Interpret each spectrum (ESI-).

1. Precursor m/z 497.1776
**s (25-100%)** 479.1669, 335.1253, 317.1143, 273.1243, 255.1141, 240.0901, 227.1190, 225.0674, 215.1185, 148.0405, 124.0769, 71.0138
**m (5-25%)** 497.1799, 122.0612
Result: C22H29N2O11-; most likely C22H30N2O11 as [M-H]-. No structure assigned. Collision energy 27.5.
Peak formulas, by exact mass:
- 71.0138 C3H3O2-
- 122.0612 C7H8NO-
- 124.0769 C7H10NO-
- 148.0405 C8H6NO2-
- 225.0674 C13H9N2O2-
- 227.1190 C14H15N2O-
- 240.0901 C14H12N2O2-•
- 255.1141 C15H15N2O2-
- 273.1243 C15H17N2O3-
- 317.1143 C16H17N2O5- (C6H12O6 lost)
- 335.1253 C16H19N2O6- (C6H10O5 lost)
- 479.1669 C22H27N2O10- (H2O lost)
- 497.1799 C22H29N2O11- precursor

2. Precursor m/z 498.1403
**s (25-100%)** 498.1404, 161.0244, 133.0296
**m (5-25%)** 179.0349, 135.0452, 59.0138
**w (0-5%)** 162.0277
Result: Best ion formula, uncertain: C25H24NO10-. Collision energy 27.5.
Peak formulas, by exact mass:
- 59.0138 C2H3O2-
- 133.0296 C8H5O2-
- 135.0452 C8H7O2-
- 161.0244 C9H5O3-
- 179.0349 C9H7O4-
- 498.1404 C25H24NO10- precursor

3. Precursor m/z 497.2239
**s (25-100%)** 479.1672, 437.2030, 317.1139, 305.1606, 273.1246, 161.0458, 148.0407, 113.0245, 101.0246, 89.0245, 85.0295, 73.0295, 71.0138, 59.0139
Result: C21H37O13-; most likely C19H34O11 as [M+CH3COO]-. No structure assigned. Collision energy 27.5.
Peak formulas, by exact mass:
- 59.0139 C2H3O2-
- 71.0138 C3H3O2-
- 73.0295 C3H5O2-
- 85.0295 C4H5O2-
- 89.0245 C3H5O3-
- 101.0246 C4H5O3-
- 113.0245 C5H5O3-
- 161.0458 C6H9O5-
- 305.1606 C14H25O7- (C7H12O6 lost)
- 437.2030 C19H33O11- (C2H4O2 lost)

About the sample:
Species named by the depositors: Perilla frutescens
Instrument: Q Exactive
Project: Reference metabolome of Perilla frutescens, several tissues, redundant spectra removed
